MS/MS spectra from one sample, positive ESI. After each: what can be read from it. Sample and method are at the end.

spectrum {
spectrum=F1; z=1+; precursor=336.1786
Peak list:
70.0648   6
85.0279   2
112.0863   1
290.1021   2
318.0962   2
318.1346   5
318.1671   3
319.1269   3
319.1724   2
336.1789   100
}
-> Tentative composition C18H26NO5+. This spectrum alone may not be enough to confirm it. It comes off at 2.9 min.

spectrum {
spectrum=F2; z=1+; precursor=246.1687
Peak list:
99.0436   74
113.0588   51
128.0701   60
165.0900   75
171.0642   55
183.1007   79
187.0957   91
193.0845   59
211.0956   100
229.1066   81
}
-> Tentative composition C12H24NO4+. It comes off at 2.9 min.
Peak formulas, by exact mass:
  99.0436: C5H7O2+
  113.0588: C6H9O2+
  128.0701: C6H10NO2+
  165.0900: C10H13O2+ loss of C2H11NO2
  183.1007: C10H15O3+ loss of C2H9NO
  187.0957: C9H15O4+ loss of C3H9N

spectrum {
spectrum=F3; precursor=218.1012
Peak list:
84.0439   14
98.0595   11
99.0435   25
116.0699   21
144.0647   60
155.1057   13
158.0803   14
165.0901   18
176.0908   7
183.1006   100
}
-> Ion C9H16NO5+, likely [M+H]+ of C9H15NO5; structure open. Class: Carboxylic acids and derivatives. It comes off at 2.9 min.
Peak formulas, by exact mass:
  84.0439: C4H6NO+
  98.0595: C5H8NO+
  99.0435: C5H7O2+
  116.0699: C5H10NO2+
  144.0647: C6H10NO3+ loss of C3H6O2
  158.0803: C7H12NO3+ loss of C2H4O2
  176.0908: C7H14NO4+ loss of C2H2O
Candidates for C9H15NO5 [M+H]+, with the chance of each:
  0.45 dimethyl (2S)-2-acetamidopentanedioate, COC(=O)CCC(NC(C)=O)C(=O)OC
  0.16 2-(butanoylamino)pentanedioic acid, CCCC(=O)NC(CCC(=O)O)C(=O)O
  0.39 not listed

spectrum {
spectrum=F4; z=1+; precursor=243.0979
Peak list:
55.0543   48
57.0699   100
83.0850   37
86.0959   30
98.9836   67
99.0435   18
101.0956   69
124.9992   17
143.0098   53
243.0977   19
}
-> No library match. No formula scored well. Small ions: 101.0956 C6H13O+, 99.0435 C5H7O2+, 86.0959 C5H12N+, 83.0850 C6H11+, 57.0699 C4H9+, 55.0543 C4H7+. Commonly read as 86.0959 (leucine or isoleucine immonium), though other structures fit. It comes off at 3.0 min.

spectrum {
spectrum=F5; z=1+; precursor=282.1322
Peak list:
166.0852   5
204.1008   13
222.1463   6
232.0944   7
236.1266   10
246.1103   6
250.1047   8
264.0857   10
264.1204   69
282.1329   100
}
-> Ion C14H20NO5+, likely [M+H]+ of C14H19NO5; structure open. It comes off at 3.0 min.

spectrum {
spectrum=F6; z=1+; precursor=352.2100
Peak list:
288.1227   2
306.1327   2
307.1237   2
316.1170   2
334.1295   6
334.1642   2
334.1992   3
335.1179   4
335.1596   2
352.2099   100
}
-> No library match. No formula scored well. Mass differences fit H2O to 334.1992. It comes off at 3.0 min.

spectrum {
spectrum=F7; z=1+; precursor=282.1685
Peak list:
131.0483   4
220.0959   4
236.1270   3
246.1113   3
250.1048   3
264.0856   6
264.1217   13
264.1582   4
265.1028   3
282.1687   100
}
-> Ion C15H24NO4+, likely [M+H]+ of C15H23NO4; structure open. It comes off at 3.0 min.

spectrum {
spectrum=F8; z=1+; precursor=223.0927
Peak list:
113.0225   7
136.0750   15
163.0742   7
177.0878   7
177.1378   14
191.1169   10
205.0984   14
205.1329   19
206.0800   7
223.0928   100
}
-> The ion is C10H16NaO4+. Another ion of the same compound would help confirm this. It comes off at 3.0 min.

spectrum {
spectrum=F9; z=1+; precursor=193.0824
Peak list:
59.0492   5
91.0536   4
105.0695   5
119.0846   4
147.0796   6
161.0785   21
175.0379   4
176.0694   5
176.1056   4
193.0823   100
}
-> Ion C9H14NaO3+, likely [M+Na]+ of C9H14O3; structure open. It comes off at 3.0 min.

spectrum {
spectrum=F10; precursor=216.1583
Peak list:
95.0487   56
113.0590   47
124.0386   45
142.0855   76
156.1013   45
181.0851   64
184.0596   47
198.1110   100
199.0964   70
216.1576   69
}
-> Tentative composition C11H22NO3+. It comes off at 3.0 min.
Peak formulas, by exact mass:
  95.0487: C6H7O+
  113.0590: C6H9O2+
  142.0855: C7H12NO2+ loss of C4H10O
  156.1013: C8H14NO2+ loss of C3H8O
  216.1576: C11H22NO3+ (precursor)

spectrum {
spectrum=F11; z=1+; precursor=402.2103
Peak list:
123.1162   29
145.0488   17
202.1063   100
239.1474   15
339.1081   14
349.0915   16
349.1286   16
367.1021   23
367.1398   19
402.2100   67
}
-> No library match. No formula scored well. Small ions: 145.0488 C6H9O4+, 123.1162 C9H15+. It comes off at 3.0 min.

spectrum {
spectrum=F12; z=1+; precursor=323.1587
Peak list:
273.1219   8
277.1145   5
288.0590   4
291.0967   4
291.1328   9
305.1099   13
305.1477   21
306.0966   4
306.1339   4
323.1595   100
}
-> Tentative composition C16H23N2O5+. It comes off at 3.1 min.
Peak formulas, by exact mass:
  273.1219: C15H17N2O3+ loss of CH6O2
  291.1328: C15H19N2O4+ loss of CH4O
  305.1477: C16H21N2O4+ loss of H2O
  323.1595: C16H23N2O5+ (precursor)

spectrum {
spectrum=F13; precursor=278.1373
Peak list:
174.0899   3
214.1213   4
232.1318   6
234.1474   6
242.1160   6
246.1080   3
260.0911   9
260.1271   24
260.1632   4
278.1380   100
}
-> Ion C15H20NO4+, likely [M+H]+ of C15H19NO4; structure open. It comes off at 3.1 min.
Peak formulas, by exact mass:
  174.0899: C11H12NO+
  214.1213: C14H16NO+ loss of CH2O2 + H2O
  232.1318: C14H18NO2+ loss of CH2O2
  234.1474: C14H20NO2+ loss of CO2
  242.1160: C15H16NO2+ loss of 2 H2O
  260.1271: C15H18NO3+ loss of H2O
  278.1380: C15H20NO4+ (precursor)

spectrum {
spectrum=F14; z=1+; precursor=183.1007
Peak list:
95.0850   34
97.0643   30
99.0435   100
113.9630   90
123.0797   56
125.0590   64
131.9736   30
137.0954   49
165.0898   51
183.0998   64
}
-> Ion C10H15O3+, likely [M+H]+ of C10H14O3; structure open. It comes off at 3.1 min.
Peak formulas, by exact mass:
  95.0850: C7H11+ loss of C3H4O3
  97.0643: C6H9O+ loss of C4H6O2
  99.0435: C5H7O2+ loss of C5H8O
  123.0797: C8H11O+ loss of C2H4O2
  125.0590: C7H9O2+ loss of C3H6O
  137.0954: C9H13O+ loss of CH2O2
  165.0898: C10H13O2+ loss of H2O
  183.0998: C10H15O3+ (precursor)

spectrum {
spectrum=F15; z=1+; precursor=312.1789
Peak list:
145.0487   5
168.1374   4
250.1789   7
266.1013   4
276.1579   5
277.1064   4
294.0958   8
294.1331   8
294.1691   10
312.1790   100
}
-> Tentative composition C16H26NO5+. It comes off at 3.1 min.

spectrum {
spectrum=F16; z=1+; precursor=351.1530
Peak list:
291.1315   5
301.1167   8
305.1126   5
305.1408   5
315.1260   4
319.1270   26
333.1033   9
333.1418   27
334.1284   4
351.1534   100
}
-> Tentative composition C17H23N2O6+. It comes off at 3.1 min.
Peak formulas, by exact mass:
  291.1315: C15H19N2O4+ loss of C2H4O2
  301.1167: C16H17N2O4+ loss of CH6O2
  319.1270: C16H19N2O5+ loss of CH4O
  333.1418: C17H21N2O5+ loss of H2O
  351.1534: C17H23N2O6+ (precursor)

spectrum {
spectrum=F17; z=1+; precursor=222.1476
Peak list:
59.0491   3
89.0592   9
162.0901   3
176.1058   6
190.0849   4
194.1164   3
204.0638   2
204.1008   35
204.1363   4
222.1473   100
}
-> Tentative composition C13H20NO2+. It comes off at 3.1 min.

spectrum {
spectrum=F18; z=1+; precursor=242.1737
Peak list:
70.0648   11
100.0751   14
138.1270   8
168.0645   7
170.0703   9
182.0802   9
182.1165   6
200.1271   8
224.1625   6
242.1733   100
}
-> Tentative composition C13H24NO3+. It comes off at 3.1 min.
Peak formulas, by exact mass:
  70.0648: C4H8N+
  100.0751: C5H10NO+
  138.1270: C9H16N+
  182.1165: C10H16NO2+ loss of C3H8O
  200.1271: C10H18NO3+ loss of C3H6
  224.1625: C13H22NO2+ loss of H2O
  242.1733: C13H24NO3+ (precursor)

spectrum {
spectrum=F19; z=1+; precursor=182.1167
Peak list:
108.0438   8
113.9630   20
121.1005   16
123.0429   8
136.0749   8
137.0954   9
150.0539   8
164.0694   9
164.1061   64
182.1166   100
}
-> Ion C10H16NO2+, likely [M+H]+ of C10H15NO2; structure open. It comes off at 3.1 min.
Peak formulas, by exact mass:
  108.0438: C6H6NO+ loss of C4H10O
  121.1005: C9H13+ loss of CH3NO2
  123.0429: C7H7O2+ loss of C3H9N
  136.0749: C8H10NO+ loss of C2H6O
  137.0954: C9H13O+ loss of CH3NO
  164.1061: C10H14NO+ loss of H2O
  182.1166: C10H16NO2+ (precursor)

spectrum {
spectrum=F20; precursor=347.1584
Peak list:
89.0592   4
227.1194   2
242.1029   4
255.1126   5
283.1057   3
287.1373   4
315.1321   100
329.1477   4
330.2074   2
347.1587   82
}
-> Tentatively COc1cc(-c2nc3c(n2O)C(=O)CC(C)(C)C3)cc(OC)c1OC or a related isomer (C18H22N2O5, [M+H]+). It comes off at 3.1 min.
Peak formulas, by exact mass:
  315.1321: C17H19N2O4+ loss of CH4O
  347.1587: C18H23N2O5+ (precursor)

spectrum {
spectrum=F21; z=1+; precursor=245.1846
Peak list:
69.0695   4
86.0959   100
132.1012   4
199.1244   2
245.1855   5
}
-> Tentatively H-Leu-Ile-OH, CCC(C)C(NC(=O)C(N)CC(C)C)C(=O)O or a related isomer (C12H24N2O3, [M+H]+). Class: Carboxylic acids and derivatives. It comes off at 3.1 min.
Peak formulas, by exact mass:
  69.0695: C5H9+
  86.0959: C5H12N+
  245.1855: C12H25N2O3+ (precursor)
Candidates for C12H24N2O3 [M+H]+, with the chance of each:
  0.06 Isoleucylisoleucine, CCC(C)C(N)C(=O)NC(C(=O)O)C(C)CC
  0.05 Leucylleucine, CC(C)CC(N)C(=O)NC(CC(C)C)C(=O)O
  0.05 H-Leu-Ile-OH, CCC(C)C(NC(=O)C(N)CC(C)C)C(=O)O
  0.04 H-Ile-Leu-OH, CCC(C)C(N)C(=O)NC(CC(C)C)C(=O)O
  0.80 not listed

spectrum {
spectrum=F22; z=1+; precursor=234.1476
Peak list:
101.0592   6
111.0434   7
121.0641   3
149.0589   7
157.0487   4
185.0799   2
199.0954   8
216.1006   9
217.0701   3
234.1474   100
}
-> Tentative composition C14H20NO2+. It comes off at 3.2 min.

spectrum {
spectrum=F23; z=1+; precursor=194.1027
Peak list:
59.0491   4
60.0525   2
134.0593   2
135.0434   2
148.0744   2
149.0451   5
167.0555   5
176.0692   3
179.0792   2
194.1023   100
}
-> Tentative composition C8H12N5O+. It comes off at 3.2 min.

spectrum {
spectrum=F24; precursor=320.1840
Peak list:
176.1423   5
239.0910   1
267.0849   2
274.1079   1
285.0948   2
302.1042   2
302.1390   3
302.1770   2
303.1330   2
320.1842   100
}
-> Tentative composition C18H26NO4+. This scan alone may not settle the call. It comes off at 3.2 min.
Peak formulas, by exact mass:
  176.1423: C12H18N+
  320.1842: C18H26NO4+ (precursor)

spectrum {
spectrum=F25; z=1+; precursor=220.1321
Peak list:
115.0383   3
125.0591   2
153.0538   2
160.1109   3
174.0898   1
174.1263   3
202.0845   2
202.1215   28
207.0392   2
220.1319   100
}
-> Ion C13H18NO2+, likely [M+H]+ of C13H17NO2; structure open. It comes off at 3.2 min.
Peak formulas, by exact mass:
  125.0591: C7H9O2+ loss of C6H9N
  160.1109: C11H14N+ loss of C2H4O2
  174.0898: C11H12NO+ loss of C2H6O
  174.1263: C12H16N+ loss of CH2O2
  202.1215: C13H16NO+ loss of H2O
  220.1319: C13H18NO2+ (precursor)

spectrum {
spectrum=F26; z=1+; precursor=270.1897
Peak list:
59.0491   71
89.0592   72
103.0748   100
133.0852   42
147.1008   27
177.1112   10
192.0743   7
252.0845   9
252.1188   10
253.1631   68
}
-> [M+NH4]+ of C11H24O6; best candidate, uncertain: 2,5,8,11,14-Pentaoxahexadecan-16-ol, COCCOCCOCCOCCOCCO. It comes off at 3.2 min.
Peak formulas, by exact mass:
  59.0491: C3H7O+
  89.0592: C4H9O2+
  103.0748: C5H11O2+
  133.0852: C6H13O3+
  147.1008: C7H15O3+
  177.1112: C8H17O4+ loss of C3H11NO2
  253.1631: C11H25O6+ loss of NH3
Candidates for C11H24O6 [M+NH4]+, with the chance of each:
  0.64 2,5,8,11,14-Pentaoxahexadecan-16-ol, COCCOCCOCCOCCOCCO
  0.36 not listed

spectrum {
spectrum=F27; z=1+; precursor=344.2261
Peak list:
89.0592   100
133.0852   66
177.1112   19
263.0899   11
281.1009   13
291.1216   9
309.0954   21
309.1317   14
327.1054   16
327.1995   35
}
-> Likely heptaethylene glycol, OCCOCCOCCOCCOCCOCCOCCO or a close isomer (C14H30O8, [M+NH4]+). It comes off at 3.2 min.
Peak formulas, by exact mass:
  89.0592: C4H9O2+
  133.0852: C6H13O3+
  177.1112: C8H17O4+
  327.1995: C14H31O8+ loss of NH3
Candidates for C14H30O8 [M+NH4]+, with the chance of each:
  0.14 heptaethylene glycol, OCCOCCOCCOCCOCCOCCOCCO
  0.86 not listed

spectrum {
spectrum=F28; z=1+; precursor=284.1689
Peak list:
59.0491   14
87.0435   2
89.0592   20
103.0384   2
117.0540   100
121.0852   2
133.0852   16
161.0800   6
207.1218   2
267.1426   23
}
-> [M+NH4]+ of C11H22O7; best candidate, uncertain: COC(=O)COCCOCCOCCOCCO. Class: Carboxylic acids and derivatives. It comes off at 3.2 min.
Peak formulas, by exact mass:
  59.0491: C3H7O+
  89.0592: C4H9O2+
  117.0540: C5H9O3+
  133.0852: C6H13O3+
  267.1426: C11H23O7+ loss of NH3
Candidates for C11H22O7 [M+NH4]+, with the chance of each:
  0.69 COC(=O)COCCOCCOCCOCCO
  0.31 not listed

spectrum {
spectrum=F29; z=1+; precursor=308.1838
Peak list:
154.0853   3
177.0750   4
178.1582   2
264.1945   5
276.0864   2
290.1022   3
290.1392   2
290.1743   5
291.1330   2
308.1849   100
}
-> Ion C17H26NO4+, likely [M+H]+ of C17H25NO4; structure open. It comes off at 3.2 min.
Peak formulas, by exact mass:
  154.0853: C8H12NO2+
  178.1582: C12H20N+
  264.1945: C16H26NO2+ loss of CO2
  290.1743: C17H24NO3+ loss of H2O
  308.1849: C17H26NO4+ (precursor)

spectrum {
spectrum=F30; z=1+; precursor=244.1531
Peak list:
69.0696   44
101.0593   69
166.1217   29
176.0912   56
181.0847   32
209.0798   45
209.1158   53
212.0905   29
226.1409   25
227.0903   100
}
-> The ion is C12H22NO4+. It comes off at 3.2 min.
Peak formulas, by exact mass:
  69.0696: C5H9+
  101.0593: C5H9O2+
  166.1217: C10H16NO+ loss of C2H6O3
  176.0912: C7H14NO4+ loss of C5H8
  181.0847: C10H13O3+ loss of C2H9NO
  209.1158: C12H17O3+ loss of H2O + NH3

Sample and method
Listed for the study as a whole: environmental samples, Synechococcus
MS platform: Q Exactive Plus
Preparation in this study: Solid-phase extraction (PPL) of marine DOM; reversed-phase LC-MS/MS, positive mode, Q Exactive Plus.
Method: positive mode MS2, Q Exactive Plus
Material: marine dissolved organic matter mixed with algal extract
Project: DOM Inter-Laboratory-LCMS-2021-Lab030
